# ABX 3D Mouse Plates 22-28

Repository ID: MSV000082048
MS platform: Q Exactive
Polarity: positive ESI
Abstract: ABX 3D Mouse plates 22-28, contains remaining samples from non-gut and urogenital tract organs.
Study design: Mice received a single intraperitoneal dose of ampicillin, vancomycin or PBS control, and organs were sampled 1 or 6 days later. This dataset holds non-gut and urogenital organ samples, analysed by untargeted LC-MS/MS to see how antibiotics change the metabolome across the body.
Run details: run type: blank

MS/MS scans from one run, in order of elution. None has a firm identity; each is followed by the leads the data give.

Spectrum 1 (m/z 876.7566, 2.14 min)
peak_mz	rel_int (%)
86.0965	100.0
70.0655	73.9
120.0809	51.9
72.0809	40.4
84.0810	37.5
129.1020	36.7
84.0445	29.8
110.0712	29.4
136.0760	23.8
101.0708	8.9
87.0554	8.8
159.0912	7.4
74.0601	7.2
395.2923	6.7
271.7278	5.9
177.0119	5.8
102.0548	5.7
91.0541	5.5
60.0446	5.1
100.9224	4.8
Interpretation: No annotation.

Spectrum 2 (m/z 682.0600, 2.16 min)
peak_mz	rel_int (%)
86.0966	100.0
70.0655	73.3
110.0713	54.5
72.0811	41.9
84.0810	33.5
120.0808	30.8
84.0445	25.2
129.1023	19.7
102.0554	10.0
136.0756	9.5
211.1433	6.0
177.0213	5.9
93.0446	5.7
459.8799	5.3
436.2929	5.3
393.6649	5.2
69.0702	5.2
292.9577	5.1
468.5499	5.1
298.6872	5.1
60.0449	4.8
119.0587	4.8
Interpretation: No annotation.

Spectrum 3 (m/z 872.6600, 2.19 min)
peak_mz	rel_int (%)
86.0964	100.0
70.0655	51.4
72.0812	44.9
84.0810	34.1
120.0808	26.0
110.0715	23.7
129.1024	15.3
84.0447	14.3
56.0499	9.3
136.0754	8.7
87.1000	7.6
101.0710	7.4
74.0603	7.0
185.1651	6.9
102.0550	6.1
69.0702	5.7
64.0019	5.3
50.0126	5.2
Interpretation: Unknown.

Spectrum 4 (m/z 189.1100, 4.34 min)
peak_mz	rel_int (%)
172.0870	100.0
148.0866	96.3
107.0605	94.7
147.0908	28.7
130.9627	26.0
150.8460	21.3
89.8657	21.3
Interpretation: Not annotated.

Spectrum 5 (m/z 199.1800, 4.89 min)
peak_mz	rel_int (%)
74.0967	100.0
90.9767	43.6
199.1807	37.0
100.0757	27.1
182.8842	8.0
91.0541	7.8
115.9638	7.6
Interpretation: Best ion formula, uncertain: C11H23N2O+. Confidence 0.61.
Candidates for C11H22N2O [M+H]+, with the chance of each: 3-cyclohexyl-1,1-diethylurea, CCN(CC)C(=O)NC1CCCCC1, p=0.29; not listed, p=0.71
Peaks: 199.1807 C11H23N2O+ precursor; 100.0757 C5H10NO+ loss of C6H13N; 91.0541 C7H7+ loss of C4H16N2O; 74.0967 C4H12N+ loss of C7H11NO

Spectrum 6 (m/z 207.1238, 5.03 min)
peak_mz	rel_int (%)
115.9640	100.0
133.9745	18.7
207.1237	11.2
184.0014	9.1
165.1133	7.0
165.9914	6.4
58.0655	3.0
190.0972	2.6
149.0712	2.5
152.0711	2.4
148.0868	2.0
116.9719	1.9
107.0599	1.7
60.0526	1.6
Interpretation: Best ion formula, uncertain: C10H15N4O+. This ion alone may not settle the call. Some main peaks are unassigned, so the spectrum may be mixed.

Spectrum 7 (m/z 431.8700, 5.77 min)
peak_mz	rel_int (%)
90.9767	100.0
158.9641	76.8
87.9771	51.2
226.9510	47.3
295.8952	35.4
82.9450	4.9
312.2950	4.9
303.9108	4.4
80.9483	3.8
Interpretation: Reads as inorganic or metal-containing ion. Confidence 0.80.

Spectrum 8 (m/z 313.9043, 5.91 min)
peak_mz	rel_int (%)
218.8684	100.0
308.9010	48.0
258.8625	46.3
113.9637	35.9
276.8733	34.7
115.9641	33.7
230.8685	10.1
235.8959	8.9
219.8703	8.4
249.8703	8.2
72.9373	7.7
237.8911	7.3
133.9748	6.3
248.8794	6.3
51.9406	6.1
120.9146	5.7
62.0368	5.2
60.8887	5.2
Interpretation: Reads as inorganic or metal-containing ion. Confidence 0.80.
